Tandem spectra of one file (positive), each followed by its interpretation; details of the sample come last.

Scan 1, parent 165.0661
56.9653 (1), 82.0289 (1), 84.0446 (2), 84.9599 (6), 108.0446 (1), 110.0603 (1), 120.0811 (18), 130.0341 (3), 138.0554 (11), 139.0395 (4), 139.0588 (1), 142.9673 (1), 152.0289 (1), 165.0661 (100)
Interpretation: Ion formula probably C8H9N2O2+. RT 1.0 min.

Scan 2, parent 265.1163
84.0447 (7, C4H6NO+), 85.0287 (9, C4H5O2+), 101.0646 (5), 113.9640 (33), 123.0533 (8, C4H8N2NaO+), 129.0665 (8, C5H9N2O2+), 130.0502 (41, C5H8NO3+), 131.9747 (9), 136.0762 (6, C8H10NO+), 151.0483 (9, C5H8N2NaO2+), 152.0323 (11, C5H7NNaO3+), 169.0589 (7, C5H10N2NaO3+), 248.0898 (21, C11H15NNaO4+), 265.1160 (100, precursor)
Interpretation: Ion formula probably C11H18N2NaO4+. Class: Carboxylic acids and derivatives. Confidence 0.56. RT 2.1 min.

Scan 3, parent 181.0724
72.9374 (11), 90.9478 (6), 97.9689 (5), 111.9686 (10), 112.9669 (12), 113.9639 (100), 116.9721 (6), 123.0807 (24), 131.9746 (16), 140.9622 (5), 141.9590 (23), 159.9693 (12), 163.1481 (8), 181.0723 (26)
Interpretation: Ion formula probably C7H9N4O2+. Some main peaks are unassigned, so the spectrum may be mixed. RT 3.0 min.

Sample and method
Source: Homo sapiens
Mass spectrometer: Q Exactive
Study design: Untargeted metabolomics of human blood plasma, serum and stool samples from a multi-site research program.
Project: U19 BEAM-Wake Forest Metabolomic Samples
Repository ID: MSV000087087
